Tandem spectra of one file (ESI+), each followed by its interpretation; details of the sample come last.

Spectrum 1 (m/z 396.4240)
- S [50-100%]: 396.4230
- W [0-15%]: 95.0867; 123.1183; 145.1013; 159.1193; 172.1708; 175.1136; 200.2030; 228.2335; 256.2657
Best ion formula, uncertain: C26H54NO+. (p = 0.59). Observed at 10.3 min.
Peak formulas, by exact mass: 95.0867 C7H11+; 123.1183 C9H15+; 172.1708 C10H22NO+; 200.2030 C12H26NO+; 228.2335 C14H30NO+; 256.2657 C16H34NO+; 396.4230 precursor
Structure candidates for C26H53NO [M+H]+, most likely first: 6% N-tetradecyldodecanamide, CCCCCCCCCCCCCCNC(=O)CCCCCCCCCCC; 5% N-hexadecyldecanamide, CCCCCCCCCCCCCCCCNC(=O)CCCCCCCCC; 3% N-dodecyltetradecanamide, CCCCCCCCCCCCCC(=O)NCCCCCCCCCCCC; 86% something else

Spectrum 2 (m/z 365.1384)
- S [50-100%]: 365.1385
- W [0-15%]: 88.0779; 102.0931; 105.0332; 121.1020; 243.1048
Best ion formula, uncertain: C20H22NaO5+. A better scan would help confirm this. Observed at 10.4 min.

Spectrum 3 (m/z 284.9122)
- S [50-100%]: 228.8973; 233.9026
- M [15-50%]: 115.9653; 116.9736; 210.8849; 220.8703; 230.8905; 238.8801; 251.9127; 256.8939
Reads as inorganic or metal-containing ion. (p = 0.80). Observed at 10.3 min.

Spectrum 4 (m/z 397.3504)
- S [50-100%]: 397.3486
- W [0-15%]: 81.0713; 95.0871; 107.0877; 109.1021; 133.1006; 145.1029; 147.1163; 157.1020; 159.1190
Best ion formula, uncertain: C28H45O+. (p = 0.70). Observed at 10.4 min.
Peak formulas, by exact mass: 81.0713 C6H9+; 95.0871 C7H11+; 107.0877 C8H11+; 109.1021 C8H13+; 133.1006 C10H13+; 145.1029 C11H13+; 147.1163 C11H15+; 157.1020 C12H13+; 159.1190 C12H15+; 397.3486 precursor
Structure candidates for C28H44O [M+H]+, most likely first: 30% Ergosterol, CC(C)C(C)C=CC(C)C1CCC2C3=CC=C4CC(O)CCC4(C)C3CCC21C; 3% CC12CCC(O)CC1=CCC1C2CCC2(C)C(CC=CC3CCCCC3)CCC12; 67% something else

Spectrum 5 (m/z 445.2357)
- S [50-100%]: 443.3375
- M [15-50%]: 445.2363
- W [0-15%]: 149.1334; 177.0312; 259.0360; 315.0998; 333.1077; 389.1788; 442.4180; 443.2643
Best ion formula, uncertain: C20H39NaO7P+. A better scan would help confirm this. Much of the strong signal is not assigned to this ion. Observed at 10.4 min.

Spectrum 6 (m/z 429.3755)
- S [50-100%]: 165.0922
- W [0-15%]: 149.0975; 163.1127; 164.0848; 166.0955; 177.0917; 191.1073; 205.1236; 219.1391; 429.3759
Likely formula C29H48O2 ([M+H]+, ion C29H49O2+). Class: Prenol lipids. (p = 0.74). Observed at 10.6 min.
Peak formulas, by exact mass: 149.0975 C10H13O+; 163.1127 C11H15O+; 165.0922 C10H13O2+; 177.0917 C11H13O2+; 191.1073 C12H15O2+; 205.1236 C13H17O2+; 219.1391 C14H19O2+; 429.3759 precursor
Structure candidates for C29H48O2 [M+H]+, most likely first: 30% C=C(C)CCCC(C)CCCC(C)CCCC1(C)CCc2c(C)c(O)c(C)c(C)c2O1; 3% C=C(C)C(CCC(C)CCCC(C)C)CCC1(C)CCc2c(C)c(O)c(C)c(C)c2O1; 67% something else

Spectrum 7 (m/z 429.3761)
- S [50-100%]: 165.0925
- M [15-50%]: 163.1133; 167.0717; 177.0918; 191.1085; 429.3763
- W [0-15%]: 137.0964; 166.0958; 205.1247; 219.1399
Best ion formula, uncertain: C29H49O2+. A better scan would help confirm this. (p = 0.76). Observed at 10.2 min.
Peak formulas, by exact mass: 137.0964 C9H13O+; 163.1133 C11H15O+; 165.0925 C10H13O2+; 177.0918 C11H13O2+; 191.1085 C12H15O2+; 205.1247 C13H17O2+; 219.1399 C14H19O2+; 429.3763 precursor
Structure candidates for C29H48O2 [M+H]+, most likely first: 28% C=C(C)CCCC(C)CCCC(C)CCCC1(C)CCc2c(C)c(O)c(C)c(C)c2O1; 72% something else

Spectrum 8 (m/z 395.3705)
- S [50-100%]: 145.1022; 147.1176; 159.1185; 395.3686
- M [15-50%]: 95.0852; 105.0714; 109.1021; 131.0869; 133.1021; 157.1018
Likely formula C29H50O2 ([M+H-2H2O]+, ion C29H47+). Class: Steroids and steroid derivatives. A better scan would help confirm this. (p = 0.78). Observed at 10.3 min.
Peak formulas, by exact mass: 95.0852 C7H11+; 105.0714 C8H9+; 109.1021 C8H13+; 131.0869 C10H11+; 133.1021 C10H13+; 145.1022 C11H13+; 147.1176 C11H15+; 157.1018 C12H13+; 159.1185 C12H15+; 395.3686 precursor

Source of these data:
Organism: Homo sapiens
MS platform: maXis
Preparation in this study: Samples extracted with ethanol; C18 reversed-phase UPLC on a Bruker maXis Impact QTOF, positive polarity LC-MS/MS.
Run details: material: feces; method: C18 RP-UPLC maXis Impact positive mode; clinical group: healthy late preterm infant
